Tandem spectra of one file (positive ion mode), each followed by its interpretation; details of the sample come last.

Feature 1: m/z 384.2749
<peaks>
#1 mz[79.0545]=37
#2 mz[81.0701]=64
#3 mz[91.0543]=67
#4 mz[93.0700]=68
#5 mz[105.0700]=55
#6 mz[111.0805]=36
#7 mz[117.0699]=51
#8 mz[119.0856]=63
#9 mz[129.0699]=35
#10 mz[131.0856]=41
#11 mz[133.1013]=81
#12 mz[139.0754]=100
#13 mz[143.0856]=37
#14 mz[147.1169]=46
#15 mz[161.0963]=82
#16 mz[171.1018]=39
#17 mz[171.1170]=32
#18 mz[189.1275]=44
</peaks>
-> A weak lead: FA 20:4;O3 methyl ester, C21H34O5, [M+NH4]+. RT 9.1 min.
Peak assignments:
  m/z 189.1275 C13H17O+ (loss of C8H21NO4)
  m/z 171.1170 C13H15+
  m/z 171.1018 C9H15O3+
  m/z 161.0963 C11H13O+
  m/z 147.1169 C11H15+
  m/z 143.0856 C11H11+
  m/z 139.0754 C8H11O2+
  m/z 133.1013 C10H13+
  m/z 131.0856 C10H11+
  m/z 129.0699 C10H9+
  m/z 119.0856 C9H11+
  m/z 117.0699 C9H9+
  m/z 111.0805 C7H11O+
  m/z 105.0700 C8H9+
  m/z 93.0700 C7H9+
  m/z 91.0543 C7H7+
  m/z 81.0701 C6H9+
  m/z 79.0545 C6H7+

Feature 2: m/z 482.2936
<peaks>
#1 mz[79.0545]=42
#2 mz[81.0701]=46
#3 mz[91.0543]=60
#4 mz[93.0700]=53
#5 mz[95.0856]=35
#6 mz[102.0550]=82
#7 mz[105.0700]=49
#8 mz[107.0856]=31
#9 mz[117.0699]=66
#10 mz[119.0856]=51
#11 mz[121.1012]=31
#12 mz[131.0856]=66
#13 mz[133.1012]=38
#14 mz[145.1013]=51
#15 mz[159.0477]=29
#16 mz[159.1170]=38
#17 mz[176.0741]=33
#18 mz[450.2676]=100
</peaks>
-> Likely formula C26H43NO5S ([M+H]+, ion C26H44NO5S+). RT 9.7 min.
Peak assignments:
  m/z 450.2676 C25H40NO4S+ (loss of CH4O)
  m/z 176.0741 C7H14NO2S+
  m/z 159.1170 C12H15+
  m/z 159.0477 C7H11O2S+
  m/z 145.1013 C11H13+
  m/z 133.1012 C10H13+
  m/z 131.0856 C10H11+
  m/z 121.1012 C9H13+
  m/z 119.0856 C9H11+
  m/z 117.0699 C9H9+
  m/z 107.0856 C8H11+
  m/z 105.0700 C8H9+
  m/z 102.0550 C4H8NO2+
  m/z 95.0856 C7H11+
  m/z 93.0700 C7H9+
  m/z 91.0543 C7H7+
  m/z 81.0701 C6H9+
  m/z 79.0545 C6H7+

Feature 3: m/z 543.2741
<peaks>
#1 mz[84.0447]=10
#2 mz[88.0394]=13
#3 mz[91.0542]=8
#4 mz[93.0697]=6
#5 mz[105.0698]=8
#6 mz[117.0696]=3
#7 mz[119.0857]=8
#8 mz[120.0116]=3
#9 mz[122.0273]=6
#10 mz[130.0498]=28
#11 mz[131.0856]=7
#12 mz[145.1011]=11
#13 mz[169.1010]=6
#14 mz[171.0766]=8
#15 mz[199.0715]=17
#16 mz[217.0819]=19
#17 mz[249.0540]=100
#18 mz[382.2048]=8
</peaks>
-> Fragments with one fitting formula: 171.0766 C7H11N2O3+, 169.1010 C13H13+, 145.1011 C11H13+, 131.0856 C10H11+, 130.0498 C5H8NO3+, 119.0857 C9H11+, 105.0698 C8H9+, 93.0697 C7H9+, 91.0542 C7H7+, 88.0394 C3H6NO2+, 84.0447 C4H6NO+. Formula candidates: C26H43N2O8S+ (score 0.47, explains 100%). RT 8.1 min.

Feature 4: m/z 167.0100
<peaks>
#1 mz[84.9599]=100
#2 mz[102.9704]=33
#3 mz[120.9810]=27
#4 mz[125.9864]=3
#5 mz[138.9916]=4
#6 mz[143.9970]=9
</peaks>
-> Probably not a sample metabolite as such: calcium adduct ion, CaC3H8N2O2Na+. RT 8.6 min.

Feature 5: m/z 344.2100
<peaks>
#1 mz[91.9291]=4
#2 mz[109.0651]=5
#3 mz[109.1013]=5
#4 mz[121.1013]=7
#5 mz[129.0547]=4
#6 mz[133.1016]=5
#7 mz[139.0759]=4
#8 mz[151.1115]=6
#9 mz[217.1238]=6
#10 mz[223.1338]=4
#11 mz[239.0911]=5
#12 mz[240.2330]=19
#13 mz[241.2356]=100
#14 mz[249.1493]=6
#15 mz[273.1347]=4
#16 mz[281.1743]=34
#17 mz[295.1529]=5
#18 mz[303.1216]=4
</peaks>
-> Fragments with one fitting formula: 133.1016 C10H13+, 121.1013 C9H13+, 109.1013 C8H13+, 109.0651 C7H9O+. RT 8.6 min.

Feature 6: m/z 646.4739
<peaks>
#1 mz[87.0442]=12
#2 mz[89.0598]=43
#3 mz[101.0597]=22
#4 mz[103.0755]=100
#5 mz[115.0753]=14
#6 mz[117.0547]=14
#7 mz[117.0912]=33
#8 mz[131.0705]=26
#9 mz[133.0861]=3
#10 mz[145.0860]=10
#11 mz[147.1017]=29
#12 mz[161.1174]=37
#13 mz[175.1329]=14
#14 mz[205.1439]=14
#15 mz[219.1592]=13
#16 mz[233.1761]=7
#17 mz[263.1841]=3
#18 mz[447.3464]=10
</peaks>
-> Likely formula C31H64O12 ([M+NH4]+, ion C31H68NO12+). RT 8.5 min.
Peak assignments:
  m/z 219.1592 C11H23O4+
  m/z 205.1439 C10H21O4+
  m/z 175.1329 C9H19O3+
  m/z 161.1174 C8H17O3+
  m/z 147.1017 C7H15O3+
  m/z 145.0860 C7H13O3+
  m/z 131.0705 C6H11O3+
  m/z 117.0912 C6H13O2+
  m/z 117.0547 C5H9O3+
  m/z 115.0753 C6H11O2+
  m/z 103.0755 C5H11O2+
  m/z 101.0597 C5H9O2+
  m/z 89.0598 C4H9O2+
  m/z 87.0442 C4H7O2+

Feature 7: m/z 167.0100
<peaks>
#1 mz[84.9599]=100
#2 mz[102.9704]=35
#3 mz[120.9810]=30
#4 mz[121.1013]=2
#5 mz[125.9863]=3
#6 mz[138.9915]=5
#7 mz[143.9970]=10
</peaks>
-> Probably not a sample metabolite as such: calcium adduct ion, CaC3H8N2O2Na+. RT 8.7 min.

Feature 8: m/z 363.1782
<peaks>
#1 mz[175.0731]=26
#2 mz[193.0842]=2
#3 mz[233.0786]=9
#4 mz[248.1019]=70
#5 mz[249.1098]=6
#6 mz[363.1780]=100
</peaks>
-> Likely formula C18H28O6 ([M+Na]+, ion C18H28NaO6+). RT 9.3 min.
Peak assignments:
  m/z 363.1780 C18H28NaO6+ precursor
  m/z 249.1098 C12H18NaO4+ (loss of C6H10O2)
  m/z 248.1019 C12H17NaO4+•
  m/z 233.0786 C11H14NaO4+ (loss of C7H14O2)
  m/z 175.0731 C9H12NaO2+ (loss of C9H16O4)

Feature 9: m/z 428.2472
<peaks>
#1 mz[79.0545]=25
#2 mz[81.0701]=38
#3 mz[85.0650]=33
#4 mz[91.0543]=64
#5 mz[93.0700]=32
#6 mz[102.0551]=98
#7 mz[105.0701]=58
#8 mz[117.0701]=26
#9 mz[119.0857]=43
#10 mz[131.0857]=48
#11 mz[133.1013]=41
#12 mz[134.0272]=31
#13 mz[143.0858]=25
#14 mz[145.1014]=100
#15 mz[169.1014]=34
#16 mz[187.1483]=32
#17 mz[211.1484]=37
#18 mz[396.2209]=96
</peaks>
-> Likely formula C22H37NO5S ([M+H]+, ion C22H38NO5S+). RT 8.8 min.
Peak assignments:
  m/z 396.2209 C21H34NO4S+ (loss of CH4O)
  m/z 211.1484 C16H19+
  m/z 187.1483 C14H19+
  m/z 169.1014 C13H13+
  m/z 145.1014 C11H13+
  m/z 143.0858 C11H11+
  m/z 134.0272 C4H8NO2S+
  m/z 133.1013 C10H13+
  m/z 131.0857 C10H11+
  m/z 119.0857 C9H11+
  m/z 117.0701 C9H9+
  m/z 105.0701 C8H9+
  m/z 102.0551 C4H8NO2+
  m/z 93.0700 C7H9+
  m/z 91.0543 C7H7+
  m/z 85.0650 C5H9O+
  m/z 81.0701 C6H9+
  m/z 79.0545 C6H7+

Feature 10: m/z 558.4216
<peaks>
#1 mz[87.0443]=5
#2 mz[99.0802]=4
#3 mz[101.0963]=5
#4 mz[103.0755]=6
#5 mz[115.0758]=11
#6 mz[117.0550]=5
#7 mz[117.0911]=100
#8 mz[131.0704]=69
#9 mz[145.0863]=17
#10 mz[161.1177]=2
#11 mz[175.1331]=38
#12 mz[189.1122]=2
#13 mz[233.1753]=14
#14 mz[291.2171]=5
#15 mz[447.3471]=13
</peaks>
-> Tentatively PPG (9), CC(O)COC(C)COC(C)COC(C)COC(C)COC(C)COC(C)COC(C)COC(C)CO or a related isomer (C27H56O10, [M+NH4]+). RT 8.5 min.
Peak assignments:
  m/z 291.2171 C15H31O5+
  m/z 233.1753 C12H25O4+
  m/z 175.1331 C9H19O3+
  m/z 145.0863 C7H13O3+
  m/z 131.0704 C6H11O3+
  m/z 117.0911 C6H13O2+
  m/z 117.0550 C5H9O3+
  m/z 115.0758 C6H11O2+
  m/z 103.0755 C5H11O2+
  m/z 101.0963 C6H13O+
  m/z 99.0802 C6H11O+
  m/z 87.0443 C4H7O2+
Candidates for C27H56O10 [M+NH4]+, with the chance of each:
  PPG (9), CC(O)COC(C)COC(C)COC(C)COC(C)COC(C)COC(C)COC(C)COC(C)CO, p=0.48
  not listed, p=0.52

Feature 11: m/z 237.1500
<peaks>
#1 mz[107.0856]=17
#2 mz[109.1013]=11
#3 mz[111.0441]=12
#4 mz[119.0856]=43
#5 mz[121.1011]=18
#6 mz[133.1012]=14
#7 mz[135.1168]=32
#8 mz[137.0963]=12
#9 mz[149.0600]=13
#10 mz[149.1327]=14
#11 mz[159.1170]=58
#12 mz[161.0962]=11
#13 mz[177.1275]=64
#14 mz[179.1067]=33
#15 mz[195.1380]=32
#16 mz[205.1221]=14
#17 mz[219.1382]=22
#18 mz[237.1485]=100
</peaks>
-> Likely formula C14H20O3 ([M+H]+, ion C14H21O3+). RT 8.3 min.
Peak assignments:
  m/z 237.1485 C14H21O3+ precursor
  m/z 219.1382 C14H19O2+ (loss of H2O)
  m/z 205.1221 C13H17O2+ (loss of CH4O)
  m/z 195.1380 C12H19O2+ (loss of C2H2O)
  m/z 179.1067 C11H15O2+ (loss of C3H6O)
  m/z 177.1275 C12H17O+ (loss of C2H4O2)
  m/z 161.0962 C11H13O+ (loss of C3H8O2)
  m/z 159.1170 C12H15+ (loss of C2H6O3)
  m/z 149.1327 C11H17+ (loss of C3H4O3)
  m/z 149.0600 C9H9O2+ (loss of C5H12O)
  m/z 137.0963 C9H13O+ (loss of C5H8O2)
  m/z 135.1168 C10H15+ (loss of C4H6O3)
  m/z 133.1012 C10H13+ (loss of C4H8O3)
  m/z 121.1011 C9H13+ (loss of C5H8O3)
  m/z 119.0856 C9H11+ (loss of C5H10O3)
  m/z 111.0441 C6H7O2+ (loss of C8H14O)
  m/z 109.1013 C8H13+ (loss of C6H8O3)
  m/z 107.0856 C8H11+ (loss of C6H10O3)
Candidates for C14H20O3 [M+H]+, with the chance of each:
  CC(=O)C=C(C)C12OOC(C=C1C)CC2(C)C, p=0.15
  CC(=O)C=C(C)C12OC1(C)C1OC1CC2(C)C, p=0.06
  not listed, p=0.79

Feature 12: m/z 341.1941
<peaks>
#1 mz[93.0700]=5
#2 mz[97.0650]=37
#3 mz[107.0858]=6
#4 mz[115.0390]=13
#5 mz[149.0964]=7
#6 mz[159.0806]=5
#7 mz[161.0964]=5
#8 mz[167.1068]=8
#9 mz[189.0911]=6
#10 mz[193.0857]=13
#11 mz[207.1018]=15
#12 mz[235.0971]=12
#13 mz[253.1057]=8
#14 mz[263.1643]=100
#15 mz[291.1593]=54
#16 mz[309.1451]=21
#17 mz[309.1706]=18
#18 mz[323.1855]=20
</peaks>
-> Fragments with one fitting formula: 149.0964 C10H13O+, 115.0390 C5H7O3+, 107.0858 C8H11+, 97.0650 C6H9O+. RT 9.0 min.

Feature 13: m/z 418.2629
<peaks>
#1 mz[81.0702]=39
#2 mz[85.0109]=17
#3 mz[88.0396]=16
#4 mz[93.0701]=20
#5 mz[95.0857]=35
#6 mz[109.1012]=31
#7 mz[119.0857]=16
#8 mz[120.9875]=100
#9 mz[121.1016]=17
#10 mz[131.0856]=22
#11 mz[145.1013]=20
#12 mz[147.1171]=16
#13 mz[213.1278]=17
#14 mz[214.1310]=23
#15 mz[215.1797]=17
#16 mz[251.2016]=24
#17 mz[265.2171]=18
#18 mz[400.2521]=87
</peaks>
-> Best ion formula, uncertain: C21H40NO5S+. RT 8.7 min.
Peak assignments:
  m/z 400.2521 C21H38NO4S+ (loss of H2O)
  m/z 265.2171 C17H29O2+ (loss of C4H11NO3S)
  m/z 251.2016 C16H27O2+ (loss of C5H13NO3S)
  m/z 215.1797 C16H23+
  m/z 213.1278 C15H17O+
  m/z 147.1171 C11H15+
  m/z 145.1013 C11H13+
  m/z 131.0856 C10H11+
  m/z 121.1016 C9H13+
  m/z 119.0857 C9H11+
  m/z 109.1012 C8H13+
  m/z 95.0857 C7H11+
  m/z 93.0701 C7H9+
  m/z 88.0396 C3H6NO2+
  m/z 85.0109 C4H5S+
  m/z 81.0702 C6H9+

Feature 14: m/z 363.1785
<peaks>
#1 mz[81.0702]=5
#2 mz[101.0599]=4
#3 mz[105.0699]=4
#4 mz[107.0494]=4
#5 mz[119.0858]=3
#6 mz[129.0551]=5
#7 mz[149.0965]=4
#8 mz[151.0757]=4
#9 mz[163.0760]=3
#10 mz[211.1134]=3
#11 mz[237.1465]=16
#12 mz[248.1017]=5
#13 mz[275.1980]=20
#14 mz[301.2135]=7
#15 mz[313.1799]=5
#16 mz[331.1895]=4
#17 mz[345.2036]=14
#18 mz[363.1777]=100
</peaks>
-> Best ion formula, uncertain: C18H28NaO6+. RT 9.2 min.
Peak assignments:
  m/z 363.1777 C18H28NaO6+ precursor
  m/z 275.1980 C16H28NaO2+ (loss of C2O4)
  m/z 248.1017 C12H17NaO4+•
  m/z 237.1465 C12H22NaO3+ (loss of C6H6O3)
  m/z 163.0760 C10H11O2+
  m/z 151.0757 C9H11O2+
  m/z 149.0965 C10H13O+
  m/z 129.0551 C6H9O3+
  m/z 119.0858 C9H11+
  m/z 107.0494 C7H7O+
  m/z 105.0699 C8H9+
  m/z 101.0599 C5H9O2+
  m/z 81.0702 C6H9+

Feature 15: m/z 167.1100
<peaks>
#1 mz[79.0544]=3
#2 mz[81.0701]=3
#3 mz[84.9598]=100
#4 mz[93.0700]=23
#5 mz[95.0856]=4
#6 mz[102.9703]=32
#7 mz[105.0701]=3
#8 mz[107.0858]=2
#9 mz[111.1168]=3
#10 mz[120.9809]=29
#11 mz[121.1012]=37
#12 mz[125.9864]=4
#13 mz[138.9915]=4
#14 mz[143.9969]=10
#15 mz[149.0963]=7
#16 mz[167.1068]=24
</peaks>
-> Not annotated. RT 9.3 min.

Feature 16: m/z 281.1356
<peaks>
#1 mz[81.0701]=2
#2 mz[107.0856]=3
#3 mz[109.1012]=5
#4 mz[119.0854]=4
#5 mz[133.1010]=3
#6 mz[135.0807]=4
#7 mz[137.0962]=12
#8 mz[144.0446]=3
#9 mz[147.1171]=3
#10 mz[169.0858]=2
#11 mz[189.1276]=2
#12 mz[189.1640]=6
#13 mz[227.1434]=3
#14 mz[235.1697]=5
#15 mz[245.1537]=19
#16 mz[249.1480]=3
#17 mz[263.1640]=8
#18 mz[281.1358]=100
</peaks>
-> Best ion formula, uncertain: C13H22NaO5+. Another ion of the same compound would help confirm this. RT 8.4 min.
Peak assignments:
  m/z 281.1358 C13H22NaO5+ precursor
  m/z 189.1276 C13H17O+ (loss of H5NaO4)
  m/z 169.0858 C9H13O3+ (loss of C4H9NaO2)
  m/z 147.1171 C11H15+ (loss of C2H7NaO5)
  m/z 137.0962 C9H13O+ (loss of C4H9NaO4)
  m/z 135.0807 C9H11O+ (loss of C4H11NaO4)
  m/z 133.1010 C10H13+ (loss of C3H9NaO5)
  m/z 119.0854 C9H11+ (loss of C4H11NaO5)
  m/z 109.1012 C8H13+ (loss of C5H9NaO5)
  m/z 107.0856 C8H11+ (loss of C5H11NaO5)
  m/z 81.0701 C6H9+

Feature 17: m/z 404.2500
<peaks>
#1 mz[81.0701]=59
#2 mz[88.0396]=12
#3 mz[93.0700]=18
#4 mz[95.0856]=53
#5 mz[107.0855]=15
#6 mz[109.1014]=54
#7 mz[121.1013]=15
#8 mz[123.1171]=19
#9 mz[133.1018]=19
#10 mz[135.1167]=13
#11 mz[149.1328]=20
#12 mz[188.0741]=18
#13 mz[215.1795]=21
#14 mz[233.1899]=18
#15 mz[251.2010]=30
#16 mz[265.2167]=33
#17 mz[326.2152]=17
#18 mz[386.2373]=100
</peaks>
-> Fragments with one fitting formula: 149.1328 C11H17+, 135.1167 C10H15+, 133.1018 C10H13+, 123.1171 C9H15+, 121.1013 C9H13+, 109.1014 C8H13+, 107.0855 C8H11+, 95.0856 C7H11+, 93.0700 C7H9+, 88.0396 C3H6NO2+, 81.0701 C6H9+. RT 8.1 min.

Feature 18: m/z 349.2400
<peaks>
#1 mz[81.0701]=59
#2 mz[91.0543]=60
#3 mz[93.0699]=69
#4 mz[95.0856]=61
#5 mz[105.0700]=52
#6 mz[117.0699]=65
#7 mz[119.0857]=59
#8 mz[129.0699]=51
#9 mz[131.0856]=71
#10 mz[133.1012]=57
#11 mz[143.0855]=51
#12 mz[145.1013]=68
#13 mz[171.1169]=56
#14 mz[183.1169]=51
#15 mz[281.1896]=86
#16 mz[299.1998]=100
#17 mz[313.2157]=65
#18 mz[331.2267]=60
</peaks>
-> Fragments with one fitting formula: 171.1169 C13H15+, 145.1013 C11H13+, 143.0855 C11H11+, 133.1012 C10H13+, 131.0856 C10H11+, 129.0699 C10H9+, 119.0857 C9H11+, 117.0699 C9H9+, 105.0700 C8H9+, 95.0856 C7H11+, 93.0699 C7H9+, 91.0543 C7H7+, 81.0701 C6H9+. RT 9.6 min.

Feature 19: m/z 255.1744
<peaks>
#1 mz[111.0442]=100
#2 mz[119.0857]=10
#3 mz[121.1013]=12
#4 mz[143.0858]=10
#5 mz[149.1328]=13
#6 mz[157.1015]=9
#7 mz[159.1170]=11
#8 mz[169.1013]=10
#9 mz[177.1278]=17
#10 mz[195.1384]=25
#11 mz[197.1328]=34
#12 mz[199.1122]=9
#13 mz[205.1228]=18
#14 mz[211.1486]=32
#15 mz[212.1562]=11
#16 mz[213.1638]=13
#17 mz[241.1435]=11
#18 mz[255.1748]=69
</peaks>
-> Best ion formula, uncertain: C18H23O+. RT 8.9 min.
Peak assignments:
  m/z 255.1748 C18H23O+ precursor
  m/z 213.1638 C16H21+ (loss of C2H2O)
  m/z 212.1562 C16H20+•
  m/z 211.1486 C16H19+ (loss of C2H4O)
  m/z 199.1122 C14H15O+ (loss of C4H8)
  m/z 197.1328 C15H17+ (loss of C3H6O)
  m/z 177.1278 C12H17O+ (loss of C6H6)
  m/z 169.1013 C13H13+ (loss of C5H10O)
  m/z 159.1170 C12H15+ (loss of C6H8O)
  m/z 157.1015 C12H13+ (loss of C6H10O)
  m/z 149.1328 C11H17+ (loss of C7H6O)
  m/z 143.0858 C11H11+ (loss of C7H12O)
  m/z 121.1013 C9H13+ (loss of C9H10O)
  m/z 119.0857 C9H11+ (loss of C9H12O)

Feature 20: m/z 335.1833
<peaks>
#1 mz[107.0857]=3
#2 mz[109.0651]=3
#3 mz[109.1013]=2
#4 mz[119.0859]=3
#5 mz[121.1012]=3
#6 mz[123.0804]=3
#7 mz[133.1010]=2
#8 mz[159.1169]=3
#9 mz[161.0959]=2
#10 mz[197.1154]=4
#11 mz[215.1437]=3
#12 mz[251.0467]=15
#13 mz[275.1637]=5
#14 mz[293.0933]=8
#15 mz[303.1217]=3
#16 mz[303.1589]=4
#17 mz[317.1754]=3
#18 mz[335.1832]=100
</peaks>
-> Best ion formula, uncertain: C17H28NaO5+. RT 8.9 min.
Peak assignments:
  m/z 335.1832 C17H28NaO5+ precursor
  m/z 275.1637 C17H23O3+ (loss of H5NaO2)
  m/z 215.1437 C15H19O+ (loss of C2H9NaO4)
  m/z 197.1154 C9H18NaO3+ (loss of C8H10O2)
  m/z 161.0959 C11H13O+ (loss of C6H15NaO4)
  m/z 159.1169 C12H15+ (loss of C5H13NaO5)
  m/z 133.1010 C10H13+
  m/z 123.0804 C8H11O+
  m/z 121.1012 C9H13+
  m/z 119.0859 C9H11+
  m/z 109.1013 C8H13+
  m/z 109.0651 C7H9O+
  m/z 107.0857 C8H11+
Candidates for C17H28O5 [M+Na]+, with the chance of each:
  Arteether, CCOC1OC2OC3(C)CCC4C(C)CCC(C1C)C24OO3, p=0.34
  not listed, p=0.66

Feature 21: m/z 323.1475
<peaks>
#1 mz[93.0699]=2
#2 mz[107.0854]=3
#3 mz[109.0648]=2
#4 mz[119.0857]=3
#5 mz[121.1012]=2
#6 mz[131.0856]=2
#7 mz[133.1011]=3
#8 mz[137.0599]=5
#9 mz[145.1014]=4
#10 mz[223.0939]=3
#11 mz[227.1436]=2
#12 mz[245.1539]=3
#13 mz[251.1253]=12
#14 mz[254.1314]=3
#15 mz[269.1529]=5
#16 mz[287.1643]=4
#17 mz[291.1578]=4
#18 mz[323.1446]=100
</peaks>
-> Fragments with one fitting formula: 145.1014 C11H13+, 133.1011 C10H13+, 131.0856 C10H11+, 121.1012 C9H13+, 119.0857 C9H11+, 109.0648 C7H9O+, 107.0854 C8H11+, 93.0699 C7H9+. RT 9.4 min.

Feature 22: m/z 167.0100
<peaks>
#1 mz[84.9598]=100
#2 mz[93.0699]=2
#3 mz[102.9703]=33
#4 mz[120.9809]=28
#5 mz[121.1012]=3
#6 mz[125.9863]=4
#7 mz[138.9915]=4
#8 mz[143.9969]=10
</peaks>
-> Probably not a sample metabolite as such: calcium adduct ion, CaC3H8N2O2Na+. RT 8.1 min.

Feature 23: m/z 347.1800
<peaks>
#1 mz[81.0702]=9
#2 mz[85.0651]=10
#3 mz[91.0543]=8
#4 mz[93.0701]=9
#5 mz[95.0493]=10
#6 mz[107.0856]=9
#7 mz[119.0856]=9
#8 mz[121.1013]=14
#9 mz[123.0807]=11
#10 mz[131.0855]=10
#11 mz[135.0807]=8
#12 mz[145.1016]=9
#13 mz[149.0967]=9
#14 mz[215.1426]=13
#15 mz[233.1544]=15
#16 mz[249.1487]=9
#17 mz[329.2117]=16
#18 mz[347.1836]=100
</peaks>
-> Fragments with one fitting formula: 149.0967 C10H13O+, 145.1016 C11H13+, 135.0807 C9H11O+, 131.0855 C10H11+, 123.0807 C8H11O+, 121.1013 C9H13+, 119.0856 C9H11+, 107.0856 C8H11+, 95.0493 C6H7O+, 93.0701 C7H9+, 91.0543 C7H7+, 85.0651 C5H9O+, 81.0702 C6H9+. RT 8.8 min.

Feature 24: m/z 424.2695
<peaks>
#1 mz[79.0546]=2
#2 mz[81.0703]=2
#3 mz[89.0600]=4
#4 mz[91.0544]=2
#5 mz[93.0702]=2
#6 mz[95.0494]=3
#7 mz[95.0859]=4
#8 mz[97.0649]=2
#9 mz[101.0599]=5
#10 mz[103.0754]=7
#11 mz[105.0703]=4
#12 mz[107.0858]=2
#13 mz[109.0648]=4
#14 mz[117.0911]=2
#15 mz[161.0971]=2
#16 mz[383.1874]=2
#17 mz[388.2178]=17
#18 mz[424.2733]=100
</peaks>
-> Fragments with one fitting formula: 117.0911 C6H13O2+, 109.0648 C7H9O+, 107.0858 C8H11+, 105.0703 C8H9+, 103.0754 C5H11O2+, 101.0599 C5H9O2+, 97.0649 C6H9O+, 95.0859 C7H11+, 95.0494 C6H7O+, 93.0702 C7H9+, 91.0544 C7H7+, 89.0600 C4H9O2+, 81.0703 C6H9+, 79.0546 C6H7+. RT 9.7 min.

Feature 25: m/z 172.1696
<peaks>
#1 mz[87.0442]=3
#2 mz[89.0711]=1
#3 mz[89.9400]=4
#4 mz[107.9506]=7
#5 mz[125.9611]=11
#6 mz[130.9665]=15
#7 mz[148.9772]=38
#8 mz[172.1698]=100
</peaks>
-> Composition C10H22NO+; not identified further. This scan alone may not settle the call. RT 8.2 min.

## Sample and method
Organism or sample type: Pseudo-nitzschia delicatissima
MS platform: Q-Exactive
Study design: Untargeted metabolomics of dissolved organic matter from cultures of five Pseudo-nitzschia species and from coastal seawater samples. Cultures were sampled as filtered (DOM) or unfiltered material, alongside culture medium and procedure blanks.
Run details: material: culture dissolved organic matter; extract: unfiltered
Dataset: Pseudonitzschia Metabolomes
MassIVE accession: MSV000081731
